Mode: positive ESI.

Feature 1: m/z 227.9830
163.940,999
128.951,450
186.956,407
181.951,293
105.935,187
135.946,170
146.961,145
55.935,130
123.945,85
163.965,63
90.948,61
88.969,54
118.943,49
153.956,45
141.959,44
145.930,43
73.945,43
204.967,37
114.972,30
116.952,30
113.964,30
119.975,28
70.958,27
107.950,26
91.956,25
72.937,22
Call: Likely inorganic or metal-containing ion. (p = 0.80). Retention 533 s.

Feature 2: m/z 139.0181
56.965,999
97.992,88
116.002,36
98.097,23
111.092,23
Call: Probably not a sample metabolite as such: calcium adduct ion, CaC4H7N2O+. A better scan would help confirm this. (p = 0.90). Retention 536 s.

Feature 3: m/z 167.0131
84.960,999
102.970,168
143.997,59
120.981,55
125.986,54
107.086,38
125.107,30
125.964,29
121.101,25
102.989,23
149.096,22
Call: Likely inorganic or metal-containing ion. (p = 0.80). Retention 538 s.

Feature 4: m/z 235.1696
235.170,999 = C15H23O2+ precursor
179.107,214 = C11H15O2+ loss of C4H8
57.070,138 = C4H9+
57.068,17
123.044,17 = C7H7O2+
102.055,16
95.086,15 = C7H11+
125.097,10 = C8H13O+
Call: Likely formula C15H22O2 ([M+H]+, ion C15H23O2+). (p = 0.89). Retention 539 s.
Candidates for C15H22O2 [M+H]+, with the chance of each: 3,5-Ditert-butyl-4-hydroxybenzaldehyde, CC(C)(C)c1cc(C=O)cc(C(C)(C)C)c1O, p=0.33; 3,5-Di-tert-butylsalicylaldehyde, CC(C)(C)c1cc(C=O)c(O)c(C(C)(C)C)c1, p=0.20; 3,5-Di-tert-butylbenzoic acid, CC(C)(C)c1cc(C(=O)O)cc(C(C)(C)C)c1, p=0.03; something else, p=0.44

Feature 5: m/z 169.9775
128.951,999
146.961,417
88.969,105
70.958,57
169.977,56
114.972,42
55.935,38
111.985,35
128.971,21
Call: Likely inorganic or metal-containing ion. (p = 0.80). Retention 542 s.

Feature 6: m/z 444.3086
199.073,999 = C6H16O5P+
299.162,835 = C12H28O6P+
57.070,538 = C4H9+
399.251,506 = C18H40O7P+ loss of C2H7N
101.096,304 = C6H13O+
55.055,292 = C4H7+
83.086,265 = C6H11+
143.011,159 = C2H8O5P+
98.985,140 = H4O4P+
59.050,98 = C3H7O+
74.097,86
66.043,49
104.137,45
83.960,41
66.976,41
Call: Likely formula C20H43O7P ([M+NH4]+, ion C20H47NO7P+). Class: Organic phosphoric acids and derivatives. (p = 0.88). Retention 551 s.

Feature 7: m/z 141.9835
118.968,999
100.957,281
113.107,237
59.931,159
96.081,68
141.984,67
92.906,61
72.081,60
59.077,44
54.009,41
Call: No confident formula. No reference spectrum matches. Retention 552 s.

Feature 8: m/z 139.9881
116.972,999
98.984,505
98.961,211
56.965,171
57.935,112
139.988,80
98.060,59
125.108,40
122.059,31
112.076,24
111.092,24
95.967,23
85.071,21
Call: Likely inorganic or metal-containing ion. (p = 0.80). Retention 559 s.

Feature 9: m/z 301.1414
301.140,999 = C16H22NaO4+ precursor
81.070,130 = C6H9+
95.086,107 = C7H11+
69.071,85 = C5H9+
121.102,80
97.027,63
Call: Best ion formula, uncertain: C16H22NaO4+. (p = 0.84). Retention 562 s.

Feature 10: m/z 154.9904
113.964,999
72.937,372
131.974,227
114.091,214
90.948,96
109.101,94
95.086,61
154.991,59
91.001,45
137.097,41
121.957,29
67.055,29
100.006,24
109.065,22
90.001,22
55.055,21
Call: Probably not a sample metabolite as such: iron adduct ion, FeC4H7N2O+. (p = 0.96). Retention 579 s.

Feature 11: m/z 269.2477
269.248,999 = C17H33O2+ precursor
228.233,955
95.086,572 = C7H11+
69.070,463 = C5H9+
109.101,357 = C8H13+
81.070,330 = C6H9+
83.086,328 = C6H11+
57.070,326 = C4H9+
123.117,292 = C9H15+
135.117,275 = C10H15+
71.086,244 = C5H11+
97.101,234 = C7H13+
149.133,208
85.101,176 = C6H13+
55.055,168 = C4H7+
121.101,160 = C9H13+
67.055,153 = C5H7+
111.044,143
137.133,130 = C10H17+
107.086,129 = C8H11+
219.211,125 = C16H27+ loss of CH6O2
93.070,124 = C7H9+
233.226,117
111.117,103 = C8H15+
237.221,101 = C16H29O+ loss of CH4O
85.065,93 = C5H9O+
191.179,88 = C14H23+ loss of C3H10O2
60.045,79
Call: The ion is C17H33O2+. (p = 0.99). Retention 579 s.

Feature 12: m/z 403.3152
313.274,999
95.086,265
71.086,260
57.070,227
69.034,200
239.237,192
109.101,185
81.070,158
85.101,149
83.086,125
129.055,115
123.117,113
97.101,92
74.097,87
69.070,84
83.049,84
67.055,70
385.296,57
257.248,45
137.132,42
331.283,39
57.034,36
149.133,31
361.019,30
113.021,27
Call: No confident formula. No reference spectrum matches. Retention 581 s.

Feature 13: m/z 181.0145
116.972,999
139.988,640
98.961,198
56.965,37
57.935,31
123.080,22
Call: Likely inorganic or metal-containing ion. (p = 0.80). Retention 586 s.

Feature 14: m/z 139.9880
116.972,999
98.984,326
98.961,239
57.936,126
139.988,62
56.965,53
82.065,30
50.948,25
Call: Likely inorganic or metal-containing ion. (p = 0.80). Retention 589 s.

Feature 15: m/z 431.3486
341.306,999 = C21H41O3+ loss of C2H6N2O2
95.086,317 = C7H11+
57.070,299 = C4H9+
71.086,284 = C5H11+
97.101,207 = C7H13+
109.101,190 = C8H13+
267.269,188 = C18H35O+
81.070,184 = C6H9+
85.101,181 = C6H13+
83.086,116 = C6H11+
111.117,101 = C8H15+
123.117,95 = C9H15+
67.055,63 = C5H7+
285.279,62 = C18H37O2+
69.070,53 = C5H9+
137.133,48 = C10H17+
359.316,45 = C21H43O4+ loss of C2H4N2O
75.044,34
73.040,30
57.034,29
55.055,24
89.060,22
104.071,22
99.117,21
249.260,20
Call: Best ion formula, uncertain: C23H47N2O5+. Another ion of the same compound would help confirm this. (p = 0.53). Retention 604 s.

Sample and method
Sample origin: Mus musculus
Acquired on: Q Exactive
Preparation in this study: Microflow LC on a Q Exactive.
Study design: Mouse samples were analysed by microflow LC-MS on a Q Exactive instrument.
Method: microflow LC, Q Exactive
Dataset: 07192021 samples QE data
MassIVE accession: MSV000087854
